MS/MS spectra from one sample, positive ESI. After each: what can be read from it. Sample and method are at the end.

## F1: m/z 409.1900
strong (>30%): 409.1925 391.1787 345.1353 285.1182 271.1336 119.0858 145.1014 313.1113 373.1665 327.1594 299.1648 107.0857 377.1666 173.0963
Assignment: Likely calcium adduct ion: CaC17H36NO5Cl+. This scan alone may not settle the call. (p = 0.79). RT = 358 s

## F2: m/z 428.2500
strong (>30%): 117.0548 [C5H9O3+] 101.0599 [C5H9O2+]
medium (5-30%): 393.1546 89.0599 [C4H9O2+] 161.0812 [C7H13O4+] 333.1337 365.1597 315.1229 375.1439 347.1496 411.1613 133.0862 [C6H13O3+] 361.1270 379.1396
Assignment: Ion C18H38NO10+, likely [M+NH4]+ of C18H34O10; structure open. This scan alone may not settle the call. (p = 0.87). RT = 358 s.
Chance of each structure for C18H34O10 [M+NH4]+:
- COC(=O)COCCOCCOCCOCCOCCOCCOCC(C)=O (in silico) (0.06)
- CCOC(=O)CCOCCOCCOCCOCCOCCOCC(=O)OC (0.05)
- not listed (0.89)

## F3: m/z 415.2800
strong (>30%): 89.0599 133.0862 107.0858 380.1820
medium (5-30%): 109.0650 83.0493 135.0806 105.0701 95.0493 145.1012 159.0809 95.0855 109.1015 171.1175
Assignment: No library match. Formula candidates: C21H39N2O6+ 0.16. By mass alone: 171.1175 C13H15+, 135.0806 C9H11O+, 133.0862 C6H13O3+, 109.1015 C8H13+, 109.0650 C7H9O+, 107.0858 C8H11+, 105.0701 C8H9+, 95.0855 C7H11+, 95.0493 C6H7O+, 89.0599 C4H9O2+, 83.0493 C5H7O+. Possible markers: 133.0862 (polyethylene glycol unit), 89.0599 (polyethylene glycol unit). RT = 359 s

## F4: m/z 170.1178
strong (>30%): 86.0966 [C5H12N+ (C4H4O2 lost)] 128.1072 [C7H14NO+ (C2H2O lost)] 94.0734
medium (5-30%): 134.1047 93.0701 [C7H9+ (C2H7NO2 lost)] 170.1176 [C9H16NO2+ (precursor)] 106.0733 112.0839 152.1157 108.0889
weak (<5%): 124.1203 92.0577 111.0806 82.0735
Assignment: Ion C9H16NO2+, likely [M+H]+ of C9H15NO2; structure open. (p = 0.71). RT = 359 s

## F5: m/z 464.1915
strong (>30%): 294.1128 [C18H16NO3+] 239.1072 [C16H15O2+] 385.1284 400.1397 253.1228 [C17H17O2+] 309.1120 [C19H17O4+]
medium (5-30%): 266.1182 251.1075 [C17H15O2+] 327.1231 [C19H19O5+] 281.1183 [C18H17O3+] 322.1086 [C19H16NO4+] 250.1233 [C17H16NO+] 326.1409 354.1345 [C20H20NO5+]
Assignment: Ion formula probably C21H31NNaO9+. This ion alone may not settle the call. (p = 0.62). RT = 359 s

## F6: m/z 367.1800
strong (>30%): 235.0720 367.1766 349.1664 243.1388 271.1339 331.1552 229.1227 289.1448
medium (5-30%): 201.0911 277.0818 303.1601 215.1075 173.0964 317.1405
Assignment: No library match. Formula: undetermined. RT = 362 s

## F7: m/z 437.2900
strong (>30%): 89.0599 133.0861
medium (5-30%): 177.1125 87.0443 [C4H7O2+] 99.0806 [C6H11O+] 81.0701 [C6H9+] 405.1617 143.1070 [C8H15O2+] 239.1478
weak (<5%): 299.1010 131.0705 [C6H11O3+] 195.1228 [C8H19O5+] 327.2006 283.1736
Assignment: Ion formula probably C25H41O6+. This scan alone may not settle the call. (p = 0.89). RT = 363 s

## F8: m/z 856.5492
strong (>30%): 89.0599 [C4H9O2+] 133.0861 [C6H13O3+]
medium (5-30%): 177.1126 [C8H17O4+] 87.0442 [C4H7O2+] 99.0805 [C6H11O+] 113.0963 [C7H13O+] 131.0704 [C6H11O3+]
weak (<5%): 81.0700 [C6H9+] 143.1073 [C8H15O2+] 447.3461 175.0964 117.0911 221.1398
Assignment: Ion formula probably C38H82NO19+. (p = 0.66). RT = 363 s.
Chance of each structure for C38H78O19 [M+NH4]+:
- CCC(CO)(COCCOCCOCCOCCOCCOCCOCCOCCO)COCCOCCOCCOCCOCCOCCOCCOCCO (in silico) (0.08)
- OCCOCCOCCOCCOCCOCCOCCOCCOCCCCOCCOCCOCCOCCOCCOCCOCCOCCOCCO (0.04)
- not listed (0.88)

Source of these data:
Source given for the study: environmental samples
Instrument: Q Exactive
Run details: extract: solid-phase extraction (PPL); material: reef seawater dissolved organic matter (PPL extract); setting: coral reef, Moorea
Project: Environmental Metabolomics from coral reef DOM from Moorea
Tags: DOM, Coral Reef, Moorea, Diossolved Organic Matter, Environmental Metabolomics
